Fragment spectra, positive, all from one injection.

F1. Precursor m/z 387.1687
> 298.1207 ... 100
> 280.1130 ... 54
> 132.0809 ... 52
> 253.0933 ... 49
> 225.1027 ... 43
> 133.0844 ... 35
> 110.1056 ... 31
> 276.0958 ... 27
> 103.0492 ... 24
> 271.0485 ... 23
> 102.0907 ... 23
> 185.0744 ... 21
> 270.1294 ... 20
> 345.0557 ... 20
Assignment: Low-mass fragments fit 132.0809 C9H10N+. Retention time: 3.1 min.

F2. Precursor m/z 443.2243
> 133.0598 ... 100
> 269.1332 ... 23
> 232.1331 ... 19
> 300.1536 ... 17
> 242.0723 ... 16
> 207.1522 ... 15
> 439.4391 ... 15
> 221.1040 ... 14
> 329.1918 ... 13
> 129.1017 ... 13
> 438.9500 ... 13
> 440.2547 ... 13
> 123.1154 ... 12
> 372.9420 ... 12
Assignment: Tentative composition C17H28N10NaO3+. Confidence 0.77. Retention time: 2.7 min.
Fragment ions: 129.1017 C6H13N2O+ | 269.1332 C8H18N6NaO3+ | 329.1918 C12H22N10Na+

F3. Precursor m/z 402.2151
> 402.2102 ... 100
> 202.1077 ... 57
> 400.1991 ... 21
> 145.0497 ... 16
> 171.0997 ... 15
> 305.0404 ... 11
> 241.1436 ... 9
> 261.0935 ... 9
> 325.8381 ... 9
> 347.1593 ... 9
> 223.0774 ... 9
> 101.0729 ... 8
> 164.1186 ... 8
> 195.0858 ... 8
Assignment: Low-mass fragments fit 164.1186 C9H14N3+, 145.0497 C6H9O4+. Retention time: 2.5 min.

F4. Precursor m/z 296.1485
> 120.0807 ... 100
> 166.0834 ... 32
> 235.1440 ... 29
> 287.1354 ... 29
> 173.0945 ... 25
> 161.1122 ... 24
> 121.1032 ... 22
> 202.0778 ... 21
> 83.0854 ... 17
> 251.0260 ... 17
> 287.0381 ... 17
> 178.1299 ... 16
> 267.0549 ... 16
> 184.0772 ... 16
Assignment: Low-mass fragments fit 120.0807 C8H10N+, 83.0854 C6H11+. Commonly read as 120.0807 (phenylalanine immonium), though other structures fit. Retention time: 2.4 min.

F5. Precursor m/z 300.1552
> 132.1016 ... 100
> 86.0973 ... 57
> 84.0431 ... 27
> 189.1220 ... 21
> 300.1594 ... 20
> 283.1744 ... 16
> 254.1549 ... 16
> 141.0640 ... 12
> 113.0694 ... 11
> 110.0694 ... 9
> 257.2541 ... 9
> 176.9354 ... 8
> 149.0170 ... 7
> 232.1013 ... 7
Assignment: Tentative composition C13H22N3O5+. Likely class: Carboxylic acids and derivatives. Confidence 0.56. Retention time: 2.4 min.
Fragment ions: 86.0973 C5H12N+ | 132.1016 C6H14NO2+

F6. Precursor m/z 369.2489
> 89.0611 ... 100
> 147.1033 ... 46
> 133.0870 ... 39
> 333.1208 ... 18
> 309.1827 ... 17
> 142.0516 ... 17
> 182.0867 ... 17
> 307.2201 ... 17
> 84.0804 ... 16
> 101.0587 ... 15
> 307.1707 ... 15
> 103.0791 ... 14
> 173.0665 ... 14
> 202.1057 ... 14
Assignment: Low-mass fragments fit 84.0804 C5H10N+. Commonly read as 84.0804 (lysine or pipecolate immonium), though other structures fit. Retention time: 3.5 min.

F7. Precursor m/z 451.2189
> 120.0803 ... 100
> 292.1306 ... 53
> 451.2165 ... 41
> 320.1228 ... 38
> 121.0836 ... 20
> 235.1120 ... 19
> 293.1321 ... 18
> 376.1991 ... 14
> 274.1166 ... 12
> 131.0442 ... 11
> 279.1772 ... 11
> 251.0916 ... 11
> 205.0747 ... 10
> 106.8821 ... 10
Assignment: Tentative composition C21H31N4O7+. Confidence 0.55. Retention time: 3.4 min.
Fragment ions: 120.0803 C8H10N+ | 131.0442 C4H7N2O3+ | 235.1120 C17H15O+ | 251.0916 C13H15O5+ | 274.1166 C11H18N2O6+• | 292.1306 C16H20O5+• | 376.1991 C20H28N2O5+• | 451.2165 precursor

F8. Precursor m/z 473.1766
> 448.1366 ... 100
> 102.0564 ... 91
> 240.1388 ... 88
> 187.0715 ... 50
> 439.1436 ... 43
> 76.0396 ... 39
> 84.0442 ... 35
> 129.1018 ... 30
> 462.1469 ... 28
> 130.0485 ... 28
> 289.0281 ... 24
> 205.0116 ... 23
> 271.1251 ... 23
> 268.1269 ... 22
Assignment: Low-mass fragments fit 84.0442 C4H6NO+, 76.0396 C2H6NO2+. Commonly read as 84.0442 (glutamate or glutamine fragment), though other structures fit. Retention time: 2.3 min.

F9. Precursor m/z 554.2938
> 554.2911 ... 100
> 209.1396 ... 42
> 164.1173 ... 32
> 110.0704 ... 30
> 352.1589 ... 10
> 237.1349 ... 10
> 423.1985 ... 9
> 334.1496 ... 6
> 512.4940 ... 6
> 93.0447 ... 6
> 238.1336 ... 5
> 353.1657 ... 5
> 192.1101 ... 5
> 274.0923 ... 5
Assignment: Tentative composition C24H40N7O8+. Confidence 0.79. Retention time: 2.4 min.
Possible structures for C24H39N7O8 [M+H]+ (probability): CC(NC(=O)C(NC(=O)C(CCC(=O)O)NC(=O)C(NC(=O)C(N)Cc1cnc[nH]1)C(C)C)C(C)C)C(=O)O (in silico): 0.05 | CCC(C)C(NC(=O)C(C)NC(=O)C(CC(=O)O)NC(=O)C(NC(=O)C(N)Cc1cnc[nH]1)C(C)C)C(=O)O (in silico): 0.05 | CCC(C)C(NC(=O)C(NC(=O)C(N)Cc1cnc[nH]1)C(C)C)C(=O)NC(CC(=O)O)C(=O)NC(C)C(=O)O (in silico): 0.03 | not listed: 0.87
Fragment ions: 93.0447 C5H5N2+ | 110.0704 C5H8N3+ | 164.1173 C9H14N3+ | 209.1396 C10H17N4O+ | 237.1349 C11H17N4O2+ | 238.1336 C15H16N3+ | 274.0923 C11H16NO7+ | 334.1496 C14H24NO8+ | 423.1985 C18H27N6O6+ | 554.2911 precursor

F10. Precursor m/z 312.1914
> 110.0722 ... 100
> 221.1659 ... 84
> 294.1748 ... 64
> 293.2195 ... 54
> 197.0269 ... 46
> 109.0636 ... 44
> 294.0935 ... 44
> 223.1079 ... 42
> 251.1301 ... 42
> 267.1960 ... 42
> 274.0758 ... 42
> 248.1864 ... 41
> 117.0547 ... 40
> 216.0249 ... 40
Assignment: Low-mass fragments fit 117.0547 C5H9O3+. Retention time: 2.5 min.

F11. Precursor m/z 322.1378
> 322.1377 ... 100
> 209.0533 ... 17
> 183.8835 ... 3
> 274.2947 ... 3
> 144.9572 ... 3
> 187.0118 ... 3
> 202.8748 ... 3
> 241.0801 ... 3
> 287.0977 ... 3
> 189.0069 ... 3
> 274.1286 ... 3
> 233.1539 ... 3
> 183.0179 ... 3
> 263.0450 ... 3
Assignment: Ion formula C13H21N3NaO5+; adduct and structure open. Another ion of the same compound would help confirm this. Retention time: 2.7 min.

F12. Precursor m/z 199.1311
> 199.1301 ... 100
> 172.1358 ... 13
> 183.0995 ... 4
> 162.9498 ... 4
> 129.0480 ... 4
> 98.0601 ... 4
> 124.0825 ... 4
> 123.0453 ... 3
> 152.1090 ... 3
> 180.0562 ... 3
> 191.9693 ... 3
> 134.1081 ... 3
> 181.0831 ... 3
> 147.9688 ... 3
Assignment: No confident match or formula. Retention time: 3.2 min.

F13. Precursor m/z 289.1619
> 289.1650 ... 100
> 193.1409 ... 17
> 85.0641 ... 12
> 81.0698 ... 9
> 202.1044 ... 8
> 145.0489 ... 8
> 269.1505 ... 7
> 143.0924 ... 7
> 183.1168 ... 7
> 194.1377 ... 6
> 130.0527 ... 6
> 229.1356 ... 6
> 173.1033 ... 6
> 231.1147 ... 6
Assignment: Low-mass fragments fit 173.1033 C6H13N4O2+, 143.0924 C5H11N4O+, 81.0698 C6H9+. Retention time: 2.8 min.

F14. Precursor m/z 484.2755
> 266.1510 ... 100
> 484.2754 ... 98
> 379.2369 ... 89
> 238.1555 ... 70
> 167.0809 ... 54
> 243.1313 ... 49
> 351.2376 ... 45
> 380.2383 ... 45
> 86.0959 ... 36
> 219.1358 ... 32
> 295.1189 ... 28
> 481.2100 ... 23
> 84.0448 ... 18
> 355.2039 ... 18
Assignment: Low-mass fragments fit 86.0959 C5H12N+, 84.0448 C4H6NO+. Commonly read as 86.0959 (leucine or isoleucine immonium), 84.0448 (glutamate or glutamine fragment), though other structures fit. Retention time: 2.6 min.

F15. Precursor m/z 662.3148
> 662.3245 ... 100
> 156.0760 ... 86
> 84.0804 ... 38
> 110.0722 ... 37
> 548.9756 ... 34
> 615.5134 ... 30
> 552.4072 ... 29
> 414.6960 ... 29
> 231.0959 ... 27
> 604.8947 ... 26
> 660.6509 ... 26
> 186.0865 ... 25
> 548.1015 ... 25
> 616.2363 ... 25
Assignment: Low-mass fragments fit 84.0804 C5H10N+. Commonly read as 84.0804 (lysine or pipecolate immonium), though other structures fit. Retention time: 2.6 min.

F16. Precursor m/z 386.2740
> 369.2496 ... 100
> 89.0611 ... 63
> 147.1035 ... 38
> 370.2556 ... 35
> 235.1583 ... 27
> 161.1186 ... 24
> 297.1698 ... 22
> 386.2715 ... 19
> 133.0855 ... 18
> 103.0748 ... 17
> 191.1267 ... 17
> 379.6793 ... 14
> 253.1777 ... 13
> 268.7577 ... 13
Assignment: No annotation. Retention time: 3.5 min.

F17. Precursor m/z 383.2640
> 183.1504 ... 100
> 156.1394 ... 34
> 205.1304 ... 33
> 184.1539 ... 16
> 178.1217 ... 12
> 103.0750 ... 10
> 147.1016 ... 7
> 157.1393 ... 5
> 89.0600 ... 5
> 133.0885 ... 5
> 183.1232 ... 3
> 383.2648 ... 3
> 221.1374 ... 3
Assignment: Tentative composition C18H39O8+. The call may need more than this one scan. Much of the strong signal is not assigned to this ion. Retention time: 3.8 min.

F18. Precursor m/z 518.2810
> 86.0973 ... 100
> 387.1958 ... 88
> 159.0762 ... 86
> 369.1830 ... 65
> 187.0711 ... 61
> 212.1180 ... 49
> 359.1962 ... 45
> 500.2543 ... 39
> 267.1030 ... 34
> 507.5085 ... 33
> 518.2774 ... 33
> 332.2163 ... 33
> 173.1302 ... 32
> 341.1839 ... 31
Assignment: Tentative composition C22H40N5O9+. The call may need more than this one scan. Confidence 0.60. Retention time: 3.2 min.
Fragment ions: 86.0973 C5H12N+ | 159.0762 C6H11N2O3+ | 187.0711 C7H11N2O4+ | 212.1180 C13H14N3+ | 341.1839 C17H27NO6+• | 359.1962 C20H27N2O4+ | 518.2774 precursor

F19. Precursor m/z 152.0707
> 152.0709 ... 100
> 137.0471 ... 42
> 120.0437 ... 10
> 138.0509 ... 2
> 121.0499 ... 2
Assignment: Likely 4-(Methylamino)benzoic acid, CNc1ccc(C(=O)O)cc1 (C8H9NO2, [M+H]+). Likely class: Benzene and substituted derivatives. Confidence 0.74. Retention time: 2.9 min.
Possible structures for C8H9NO2 [M+H]+ (probability): 4-(Methylamino)benzoic acid, CNc1ccc(C(=O)O)cc1: 0.74 | not listed: 0.26
Fragment ions: 120.0437 C7H6NO+ loss of CH4O | 137.0471 C7H7NO2+• | 152.0709 precursor

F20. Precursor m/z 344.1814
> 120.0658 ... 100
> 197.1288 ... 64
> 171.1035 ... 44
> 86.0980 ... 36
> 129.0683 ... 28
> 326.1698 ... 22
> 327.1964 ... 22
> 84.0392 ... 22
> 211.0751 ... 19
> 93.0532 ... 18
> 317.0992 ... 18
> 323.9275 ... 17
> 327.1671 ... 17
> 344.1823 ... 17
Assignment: Tentative composition C15H26N3O6+. Retention time: 2.5 min.

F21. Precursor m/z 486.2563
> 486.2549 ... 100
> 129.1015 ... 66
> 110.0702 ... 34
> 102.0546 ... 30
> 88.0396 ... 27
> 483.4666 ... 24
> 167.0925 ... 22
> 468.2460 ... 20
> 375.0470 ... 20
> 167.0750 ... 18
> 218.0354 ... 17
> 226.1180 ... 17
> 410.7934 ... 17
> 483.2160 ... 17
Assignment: Precursor loses H2O to 468.2460. Low-mass fragments fit 167.0925 C7H11N4O+, 102.0546 C4H8NO2+, 88.0396 C3H6NO2+. Retention time: 2.4 min.

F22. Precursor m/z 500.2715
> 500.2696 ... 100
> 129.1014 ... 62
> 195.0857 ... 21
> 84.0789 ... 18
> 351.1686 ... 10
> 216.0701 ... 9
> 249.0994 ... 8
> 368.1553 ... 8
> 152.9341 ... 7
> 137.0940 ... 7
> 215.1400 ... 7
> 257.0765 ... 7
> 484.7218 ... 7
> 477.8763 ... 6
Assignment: Unknown. Retention time: 2.5 min.

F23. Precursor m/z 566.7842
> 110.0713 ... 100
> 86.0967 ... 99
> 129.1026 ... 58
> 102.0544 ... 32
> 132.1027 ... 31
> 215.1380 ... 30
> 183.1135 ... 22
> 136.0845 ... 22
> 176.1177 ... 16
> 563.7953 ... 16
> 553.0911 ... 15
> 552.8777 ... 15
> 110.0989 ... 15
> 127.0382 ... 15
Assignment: Low-mass fragments fit 129.1026 C6H13N2O+, 110.0713 C5H8N3+, 102.0544 C4H8NO2+, 86.0967 C5H12N+. Commonly read as 110.0713 (histidine immonium), 86.0967 (leucine or isoleucine immonium), though other structures fit. Retention time: 3.3 min.

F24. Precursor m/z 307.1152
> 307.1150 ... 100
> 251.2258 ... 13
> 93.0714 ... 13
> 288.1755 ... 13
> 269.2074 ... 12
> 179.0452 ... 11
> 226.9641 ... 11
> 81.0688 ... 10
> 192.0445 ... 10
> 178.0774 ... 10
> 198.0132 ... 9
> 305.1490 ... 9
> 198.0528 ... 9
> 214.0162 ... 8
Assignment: Tentative composition C14H20NaO6+. Another ion of the same compound would help confirm this. Retention time: 3.0 min.

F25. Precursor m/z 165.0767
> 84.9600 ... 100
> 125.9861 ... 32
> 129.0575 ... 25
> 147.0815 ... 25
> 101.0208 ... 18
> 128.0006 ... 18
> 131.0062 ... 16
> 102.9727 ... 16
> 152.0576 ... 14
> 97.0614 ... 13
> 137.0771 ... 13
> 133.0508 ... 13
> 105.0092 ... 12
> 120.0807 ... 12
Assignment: Precursor loses CH4O to 133.0508. Low-mass fragments fit 133.0508 C6H5N4+, 120.0807 C8H10N+. Retention time: 3.0 min.

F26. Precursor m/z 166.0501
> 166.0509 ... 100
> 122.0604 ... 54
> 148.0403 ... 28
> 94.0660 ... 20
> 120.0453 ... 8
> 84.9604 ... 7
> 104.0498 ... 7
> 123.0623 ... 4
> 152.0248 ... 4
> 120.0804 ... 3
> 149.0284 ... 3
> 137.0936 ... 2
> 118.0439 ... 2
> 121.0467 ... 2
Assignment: Ion C8H8NO3+, likely [M+H]+ of C8H7NO3; structure open. A better scan would help confirm this. Confidence 0.90. Retention time: 2.3 min.
Fragment ions: 94.0660 C6H8N+ loss of C2O3 | 104.0498 C7H6N+ loss of CH2O3 | 120.0453 C7H6NO+ loss of CH2O2 | 122.0604 C7H8NO+ loss of CO2 | 148.0403 C8H6NO2+ loss of H2O | 166.0509 precursor

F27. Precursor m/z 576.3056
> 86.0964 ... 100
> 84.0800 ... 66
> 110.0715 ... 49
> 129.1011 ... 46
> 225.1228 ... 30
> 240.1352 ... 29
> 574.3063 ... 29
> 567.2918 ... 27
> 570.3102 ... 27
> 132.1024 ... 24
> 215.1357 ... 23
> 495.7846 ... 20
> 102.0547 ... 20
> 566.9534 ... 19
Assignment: Low-mass fragments fit 132.1024 C6H14NO2+, 110.0715 C5H8N3+, 102.0547 C4H8NO2+, 86.0964 C5H12N+. Commonly read as 110.0715 (histidine immonium), 86.0964 (leucine or isoleucine immonium), though other structures fit. Retention time: 3.4 min.

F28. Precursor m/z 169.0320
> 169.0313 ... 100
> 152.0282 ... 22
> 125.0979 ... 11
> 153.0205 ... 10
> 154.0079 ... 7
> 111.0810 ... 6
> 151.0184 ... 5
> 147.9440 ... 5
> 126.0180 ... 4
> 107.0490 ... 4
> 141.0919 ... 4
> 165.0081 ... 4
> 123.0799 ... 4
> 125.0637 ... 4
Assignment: Low-mass fragments fit 107.0490 C7H7O+. Retention time: 2.4 min.

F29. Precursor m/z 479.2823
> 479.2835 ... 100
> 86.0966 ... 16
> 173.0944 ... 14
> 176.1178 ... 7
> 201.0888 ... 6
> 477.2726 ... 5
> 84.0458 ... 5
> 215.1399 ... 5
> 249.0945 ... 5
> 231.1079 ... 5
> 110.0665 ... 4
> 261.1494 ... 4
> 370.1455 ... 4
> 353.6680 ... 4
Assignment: Low-mass fragments fit 86.0966 C5H12N+. Commonly read as 86.0966 (leucine or isoleucine immonium), though other structures fit. Retention time: 3.8 min.

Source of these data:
Organism or sample type: Homo sapiens
Mass spectrometer: maXis 4G
Preparation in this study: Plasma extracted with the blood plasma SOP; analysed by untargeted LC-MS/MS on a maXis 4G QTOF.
Clinical group: healthy
Material: blood plasma
Study: Nobel twin study blood plasma
